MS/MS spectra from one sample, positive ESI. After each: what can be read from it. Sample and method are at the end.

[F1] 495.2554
67.054   5 C5H7+ / 79.054   6 C6H7+ / 81.070   12 C6H9+ /
91.054   5 C7H7+ / 93.070   9 C7H9+ / 95.085   11 C7H11+ /
105.070   8 C8H9+ / 107.085   8 C8H11+ / 109.101   5 C8H13+ /
119.085   15 C9H11+ / 121.101   9 C9H13+ / 131.085   6 C10H11+ /
133.101   18 / 135.117   6 C10H15+ / 145.101   10 C11H13+ /
147.117   8 C11H15+ / 159.117   13 C12H15+ / 173.132   8 C13H17+ /
175.148   28 C13H19+ / 176.152   4 / 215.179   12 C16H23+ /
255.172   5 C16H24NaO+ / 315.192   25 C18H28NaO3+ / 375.214   42 C20H32NaO5+ /
431.248   5 / 435.235   62 C22H36NaO7+ / 436.238   6 /
495.256   100 C24H40NaO9+ precursor
Interpretation: Likely formula C24H40O9 ([M+Na]+, ion C24H40NaO9+). It comes off at 336 s.

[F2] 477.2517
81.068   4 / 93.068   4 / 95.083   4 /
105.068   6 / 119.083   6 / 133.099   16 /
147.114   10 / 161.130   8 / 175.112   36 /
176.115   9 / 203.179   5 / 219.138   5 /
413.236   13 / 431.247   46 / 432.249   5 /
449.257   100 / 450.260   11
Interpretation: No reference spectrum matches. Formula: undetermined. Precursor loses CO to 449.257, CH2O2 to 431.247, CH2O2 + H2O to 413.236. It comes off at 337 s.

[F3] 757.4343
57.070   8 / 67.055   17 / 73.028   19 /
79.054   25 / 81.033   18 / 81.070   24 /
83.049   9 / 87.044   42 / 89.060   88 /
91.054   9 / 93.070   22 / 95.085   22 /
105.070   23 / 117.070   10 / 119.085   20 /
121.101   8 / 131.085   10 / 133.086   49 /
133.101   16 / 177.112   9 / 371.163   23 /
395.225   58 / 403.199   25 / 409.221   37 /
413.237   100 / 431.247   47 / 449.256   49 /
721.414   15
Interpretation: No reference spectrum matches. Formula: undetermined. Precursor loses 2 H2O to 721.414. Small ions: 131.085 C10H11+, 121.101 C9H13+, 119.085 C9H11+, 117.070 C9H9+, 105.070 C8H9+, 95.085 C7H11+, 93.070 C7H9+, 91.054 C7H7+, 89.060 C4H9O2+, 87.044 C4H7O2+, 83.049 C5H7O+, 81.070 C6H9+, 81.033 C5H5O+, 79.054 C6H7+, 73.028 C3H5O2+, 67.055 C5H7+, 57.070 C4H9+. It comes off at 338 s.

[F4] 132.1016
56.965   7 / 60.045   5 C2H6NO+ / 69.070   5 C5H9+ /
79.018   7 / 86.096   100 C5H12N+ / 88.004   9 /
88.023   29 / 89.002   5 / 97.009   5 /
97.028   9 / 122.019   4
Interpretation: [M+H]+ of C6H13NO2; a weak lead is Leucine, CC(C)CC(N)C(=O)O or something close to it. It comes off at 339 s.
Possible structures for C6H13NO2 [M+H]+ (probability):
- Leucine, CC(C)CC(N)C(=O)O (50%)
- Isoleucine, CCC(C)C(N)C(=O)O (8%)
- Norleucine, CCCCC(N)C(=O)O (3%)
- something else (39%)

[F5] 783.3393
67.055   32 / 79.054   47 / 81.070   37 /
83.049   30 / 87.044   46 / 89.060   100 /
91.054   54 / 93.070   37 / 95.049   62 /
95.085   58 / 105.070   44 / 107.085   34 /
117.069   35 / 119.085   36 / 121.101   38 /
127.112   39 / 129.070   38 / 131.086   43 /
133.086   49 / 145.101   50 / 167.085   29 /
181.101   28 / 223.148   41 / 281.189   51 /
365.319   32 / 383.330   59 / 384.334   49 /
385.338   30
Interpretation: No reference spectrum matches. Formula: undetermined. Small ions: 145.101 C11H13+, 131.086 C10H11+, 129.070 C10H9+, 127.112 C8H15O+, 121.101 C9H13+, 119.085 C9H11+, 117.069 C9H9+, 107.085 C8H11+, 105.070 C8H9+, 95.085 C7H11+, 95.049 C6H7O+, 93.070 C7H9+, 91.054 C7H7+, 89.060 C4H9O2+, 87.044 C4H7O2+, 83.049 C5H7O+, 81.070 C6H9+, 79.054 C6H7+, 67.055 C5H7+. It comes off at 339 s.

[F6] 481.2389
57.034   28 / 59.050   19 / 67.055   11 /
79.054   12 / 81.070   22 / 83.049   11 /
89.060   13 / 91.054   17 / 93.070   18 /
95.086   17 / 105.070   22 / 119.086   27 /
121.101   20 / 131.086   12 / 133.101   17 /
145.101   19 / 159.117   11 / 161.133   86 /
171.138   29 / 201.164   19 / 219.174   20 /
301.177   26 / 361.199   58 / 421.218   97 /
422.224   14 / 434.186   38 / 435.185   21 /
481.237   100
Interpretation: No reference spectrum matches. Formula: undetermined. Precursor loses C2H4O2 to 421.218, C6H12O6 to 301.177. Small ions: 171.138 C10H19O2+, 161.133 C12H17+, 159.117 C12H15+, 145.101 C11H13+, 131.086 C10H11+, 121.101 C9H13+, 119.086 C9H11+, 105.070 C8H9+, 95.086 C7H11+, 93.070 C7H9+, 91.054 C7H7+, 89.060 C4H9O2+, 83.049 C5H7O+, 81.070 C6H9+, 79.054 C6H7+, 67.055 C5H7+, 59.050 C3H7O+, 57.034 C3H5O+. It comes off at 340 s.

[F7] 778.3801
67.054   18 C5H7+ / 79.054   24 C6H7+ / 81.070   20 C6H9+ /
89.060   32 C4H9O2+ / 91.054   22 C7H7+ / 93.070   27 C7H9+ /
95.049   70 C6H7O+ / 95.085   32 C7H11+ / 105.070   22 C8H9+ /
107.085   17 C8H11+ / 117.070   19 C9H9+ / 119.085   17 C9H11+ /
129.070   24 C10H9+ / 131.085   26 C10H11+ / 133.086   16 /
133.101   17 / 143.086   19 C11H11+ / 145.101   24 C11H13+ /
155.085   18 C12H11+ / 167.086   15 C13H11+ / 169.101   20 C13H13+ /
171.117   15 C13H15+ / 181.101   18 C14H13+ / 183.117   15 C14H15+ /
223.148   39 C17H19+ / 239.180   28 C18H23+ / 281.189   100 C20H25O+ /
341.211   43 C22H29O3+
Interpretation: Ion formula probably C36H60NO17+. It comes off at 340 s.

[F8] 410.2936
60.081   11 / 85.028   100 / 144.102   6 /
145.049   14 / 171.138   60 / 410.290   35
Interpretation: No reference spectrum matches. Candidate ion formulas, none certain: C20H44NO5S+ 0.11. Small ions: 171.138 C10H19O2+, 144.102 C7H14NO2+, 85.028 C4H5O2+, 60.081 C3H10N+. It comes off at 340 s.

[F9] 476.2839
67.054   9 C5H7+ / 69.070   12 C5H9+ / 79.054   9 C6H7+ /
81.070   19 C6H9+ / 89.060   34 C4H9O2+ / 91.054   23 C7H7+ /
93.070   19 C7H9+ / 95.085   23 C7H11+ / 105.070   32 C8H9+ /
107.086   17 C8H11+ / 109.101   12 C8H13+ / 119.085   65 C9H11+ /
121.101   22 C9H13+ / 131.085   11 C10H11+ / 133.086   20 /
133.101   39 / 135.117   11 C10H15+ / 145.101   14 C11H13+ /
147.117   18 C11H15+ / 149.132   8 C11H17+ / 159.117   12 C12H15+ /
161.132   74 C12H17+ / 175.148   100 C13H19+ / 176.151   23 /
201.164   31 C15H21+ / 219.174   43 C15H23O+ / 279.195   29 /
339.217   12 C19H31O5+
Interpretation: Ion formula probably C21H43NNaO9+. Another ion of the same compound would help confirm this. It comes off at 341 s.

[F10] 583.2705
67.055   16 C5H7+ / 79.054   16 C6H7+ / 81.070   26 C6H9+ /
87.044   17 C4H7O2+ / 89.060   42 C4H9O2+ / 91.054   21 C7H7+ /
93.070   24 C7H9+ / 95.086   24 C7H11+ / 105.070   19 C8H9+ /
107.085   21 C8H11+ / 117.070   20 C9H9+ / 119.086   27 C9H11+ /
121.101   15 C9H13+ / 131.085   27 C10H11+ / 133.086   21 /
133.101   16 / 145.101   34 C11H13+ / 147.117   14 C11H15+ /
159.117   29 C12H15+ / 173.133   17 C13H17+ / 201.164   100 C15H21+ /
261.185   12 C17H25O2+ / 283.166   19 C17H24NaO2+ / 343.188   39 C19H28NaO4+ /
403.205   39 / 463.225   36 / 523.247   46 /
583.269   48 C27H44NaO12+ precursor
Interpretation: Likely formula C27H44O12 ([M+Na]+, ion C27H44NaO12+). Another ion of the same compound would help confirm this. It comes off at 341 s.

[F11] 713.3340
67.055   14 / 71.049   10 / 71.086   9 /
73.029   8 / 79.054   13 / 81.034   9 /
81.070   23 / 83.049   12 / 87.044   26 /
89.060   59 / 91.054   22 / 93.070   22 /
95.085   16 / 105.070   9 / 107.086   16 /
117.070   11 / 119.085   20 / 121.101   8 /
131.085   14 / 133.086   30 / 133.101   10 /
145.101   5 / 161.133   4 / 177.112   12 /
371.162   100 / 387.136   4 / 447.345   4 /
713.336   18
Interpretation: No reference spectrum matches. Candidate ion formulas, none certain: C30H53N2O17+ 0.24; C35H53O15+ 0.13. Small ions: 131.085 C10H11+, 121.101 C9H13+, 119.085 C9H11+, 117.070 C9H9+, 107.086 C8H11+, 105.070 C8H9+, 95.085 C7H11+, 93.070 C7H9+, 91.054 C7H7+, 89.060 C4H9O2+, 87.044 C4H7O2+, 83.049 C5H7O+, 81.070 C6H9+, 81.034 C5H5O+, 79.054 C6H7+, 73.029 C3H5O2+, 71.086 C5H11+, 71.049 C4H7O+, 67.055 C5H7+. It comes off at 342 s.

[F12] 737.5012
67.055   6 C5H7+ / 73.029   4 C3H5O2+ / 79.054   5 C6H7+ /
81.070   6 C6H9+ / 85.065   9 C5H9O+ / 87.044   9 C4H7O2+ /
89.060   20 C4H9O2+ / 91.054   7 C7H7+ / 93.070   6 C7H9+ /
95.085   5 C7H11+ / 105.070   5 C8H9+ / 107.085   5 C8H11+ /
109.101   4 C8H13+ / 117.070   4 C9H9+ / 119.086   5 C9H11+ /
121.101   4 C9H13+ / 131.085   6 C10H11+ / 133.086   12 /
133.101   4 / 145.101   5 C11H13+ / 157.102   4 C12H13+ /
159.117   4 C12H15+ / 171.116   4 C13H15+ / 173.132   4 C13H17+ /
225.164   5 C17H21+ / 299.236   4 C21H31O+ / 371.162   7 /
737.502   100 C36H74NaO13+ precursor
Interpretation: Likely PPG (12), CC(O)COC(C)COC(C)COC(C)COC(C)COC(C)COC(C)COC(C)COC(C)COC(C)COC(C)COC(C)CO (C36H74O13, [M+Na]+). Another ion of the same compound would help confirm this. It comes off at 342 s.

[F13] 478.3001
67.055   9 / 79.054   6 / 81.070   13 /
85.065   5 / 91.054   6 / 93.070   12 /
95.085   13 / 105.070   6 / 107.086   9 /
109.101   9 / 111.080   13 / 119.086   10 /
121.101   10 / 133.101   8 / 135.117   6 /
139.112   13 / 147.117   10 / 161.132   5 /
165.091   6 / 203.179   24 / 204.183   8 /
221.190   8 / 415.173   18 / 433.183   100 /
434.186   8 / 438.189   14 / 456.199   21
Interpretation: Ion formula probably C23H44NO9+. The call may need more than this one scan. Some main peaks are unassigned, so the spectrum may be mixed. It comes off at 343 s.

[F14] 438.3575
57.034   7 C3H5O+ / 81.070   6 C6H9+ / 95.085   7 C7H11+ /
113.096   35 C7H13O+ / 119.085   7 C9H11+ / 121.101   6 C9H13+ /
133.101   6 / 135.117   7 C10H15+ / 145.101   8 C11H13+ /
147.117   7 C11H15+ / 159.117   8 C12H15+ / 161.132   7 C12H17+ /
175.148   8 C13H19+ / 187.148   15 C14H19+ / 199.148   6 C15H19+ /
201.164   7 C15H21+ / 213.164   10 C16H21+ / 227.179   8 C17H23+ /
239.179   15 C18H23+ / 241.195   7 / 279.210   7 /
295.241   12 / 349.289   53 C26H37+ / 367.299   100 C26H39O+ /
368.303   12 / 371.163   9 / 385.310   50 C26H41O2+ /
433.183   18
Interpretation: [M+NH4]+ of C26H44O4; a weak lead is CCC(=O)CCC(C)C1CCC2C3C(O)CC4CC(O)CCC4(C)C3CC(O)C12C or something close to it. It comes off at 344 s.
Possible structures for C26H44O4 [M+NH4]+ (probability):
- CCC(=O)CCC(C)C1CCC2C3C(O)CC4CC(O)CCC4(C)C3CC(O)C12C (40%)
- CC(C=O)CC(C)C1CCC2C3C(O)C(C)C4CC(O)CCC4(C)C3CC(O)C12C (7%)
- CC(=O)CCC(C)C1CCC2C3C(O)CC4(C)CC(O)CCC4(C)C3CC(O)C12C (4%)
- CCC(=O)CCC(C)C1CCC2C3CC(O)C4CC(O)CCC4(C)C3CC(O)C12C (4%)
- something else (45%)

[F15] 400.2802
87.055   24 C3H7N2O+ / 95.085   6 C7H11+ / 109.101   4 C8H13+ /
133.061   100 C4H9N2O3+ / 173.056   7 C6H9N2O4+ / 211.205   6 C14H27O+ /
240.232   5 C15H30NO+ / 268.226   7 C16H30NO2+
Interpretation: [M+H]+ of C20H37N3O5; a weak lead is CCCCCCCCCCCCCC(=O)NCC(=O)NC(CC(N)=O)C(=O)O or something close to it. It comes off at 344 s.
Possible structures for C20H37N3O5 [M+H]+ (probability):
- CCCCCCCCCCCCCC(=O)NCC(=O)NC(CC(N)=O)C(=O)O (67%)
- something else (33%)

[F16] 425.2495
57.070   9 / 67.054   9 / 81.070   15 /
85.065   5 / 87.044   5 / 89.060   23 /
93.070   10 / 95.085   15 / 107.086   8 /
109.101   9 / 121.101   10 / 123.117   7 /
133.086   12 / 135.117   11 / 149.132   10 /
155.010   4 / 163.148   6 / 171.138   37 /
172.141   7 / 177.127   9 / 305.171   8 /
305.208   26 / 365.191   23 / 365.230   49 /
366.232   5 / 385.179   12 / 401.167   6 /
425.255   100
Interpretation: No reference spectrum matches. Candidate ion formulas, none certain: C21H38NaO7+ 0.08. Precursor loses C2H4O2 to 365.230. Small ions: 171.138 C10H19O2+, 163.148 C12H19+, 149.132 C11H17+, 135.117 C10H15+, 123.117 C9H15+, 121.101 C9H13+, 109.101 C8H13+, 107.086 C8H11+, 95.085 C7H11+, 93.070 C7H9+, 89.060 C4H9O2+, 87.044 C4H7O2+, 85.065 C5H9O+, 81.070 C6H9+, 67.054 C5H7+, 57.070 C4H9+. It comes off at 344 s.

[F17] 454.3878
69.070   5 C5H9+ / 81.070   7 C6H9+ / 93.070   5 C7H9+ /
95.085   7 C7H11+ / 104.107   7 / 107.086   6 C8H11+ /
109.101   11 C8H13+ / 121.101   5 C9H13+ / 133.101   5 /
135.117   6 C10H15+ / 145.101   5 C11H13+ / 147.117   7 C11H15+ /
159.117   7 C12H15+ / 161.132   6 C12H17+ / 171.138   12 C10H19O2+ /
213.163   6 C16H21+ / 215.180   7 C16H23+ / 227.179   5 C17H23+ /
253.194   8 / 255.211   7 / 365.320   100 C27H41+ /
366.324   17 / 383.331   54 C27H43O+ / 384.334   9 /
399.168   9 / 401.341   5 C27H45O2+ / 408.174   5
Interpretation: Likely 5beta-cholestane-3alpha,7alpha,12alpha,26-tetrol, CC(CO)CCCC(C)C1CCC2C3C(O)CC4CC(O)CCC4(C)C3CC(O)C12C or a close isomer (C27H48O4, [M+NH4]+). Likely class: Steroids and steroid derivatives. It comes off at 345 s.
Possible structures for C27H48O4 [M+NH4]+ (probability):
- Cholestane-3,7,12,25-tetrol, CC(CCCC(C)(C)O)C1CCC2C3C(O)CC4CC(O)CCC4(C)C3CC(O)C12C (11%)
- 5beta-cholestane-3alpha,7alpha,12alpha,26-tetrol, CC(CO)CCCC(C)C1CCC2C3C(O)CC4CC(O)CCC4(C)C3CC(O)C12C (8%)
- 5beta-cholestane-3alpha,7alpha,12alpha,24-tetrol, CC(C)C(O)CCC(C)C1CCC2C3C(O)CC4CC(O)CCC4(C)C3CC(O)C12C (5%)
- 5beta-Cholestane-3alpha,7alpha,12alpha,23-tetrol, CC(C)CC(O)CC(C)C1CCC2C3C(O)CC4CC(O)CCC4(C)C3CC(O)C12C (3%)
- something else (73%)

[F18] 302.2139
55.055   10 C4H7+ / 57.070   7 C4H9+ / 67.055   21 C5H7+ /
69.070   22 C5H9+ / 71.049   9 C4H7O+ / 73.065   8 C4H9O+ /
81.070   45 C6H9+ / 83.086   21 C6H11+ / 91.054   7 C7H7+ /
93.070   11 C7H9+ / 95.085   54 C7H11+ / 97.101   15 C7H13+ /
105.070   7 C8H9+ / 107.085   15 C8H11+ / 109.101   51 C8H13+ /
119.085   18 C9H11+ / 121.101   10 C9H13+ / 123.117   19 C9H15+ /
133.101   28 / 137.096   8 C9H13O+ / 147.117   13 C11H15+ /
149.132   7 C11H17+ / 161.132   7 C12H17+ / 163.148   12 C12H19+ /
165.164   100 C12H21+ / 189.164   69 C14H21+ / 207.174   33 C14H23O+ /
285.187   17 C16H29O2S+
Interpretation: Ion formula probably C16H32NO2S+. It comes off at 345 s.

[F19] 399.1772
55.055   2 C4H7+ / 57.070   4 C4H9+ / 59.049   4 C3H7O+ /
67.054   4 C5H7+ / 71.086   2 C5H11+ / 73.029   10 C3H5O2+ /
79.054   2 C6H7+ / 81.070   7 C6H9+ / 83.086   2 C6H11+ /
85.028   6 C4H5O2+ / 87.055   5 / 89.060   12 /
91.054   4 C7H7+ / 93.070   6 C7H9+ / 95.085   6 C7H11+ /
98.975   5 / 107.085   4 C8H11+ / 109.101   5 C8H13+ /
116.986   4 / 119.085   4 C9H11+ / 121.101   6 C9H13+ /
123.091   2 / 133.061   20 / 133.086   4 /
133.101   2 / 134.996   3 / 199.073   4 C11H12NaO2+ /
399.177   100 C21H28NaO6+ precursor
Interpretation: Likely formula C21H28O6 ([M+Na]+, ion C21H28NaO6+). A better scan would help confirm this. It comes off at 345 s.

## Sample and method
Organism: Homo sapiens
Acquired on: Q Exactive
Study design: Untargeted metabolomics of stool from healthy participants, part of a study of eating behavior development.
Method: C18 RP-UHPLC, Q Exactive, positive mode
Clinical group: healthy
Material: stool
Extract: ethanol-water (9:1)
Dataset: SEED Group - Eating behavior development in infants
Keywords: Metabolomics
MassIVE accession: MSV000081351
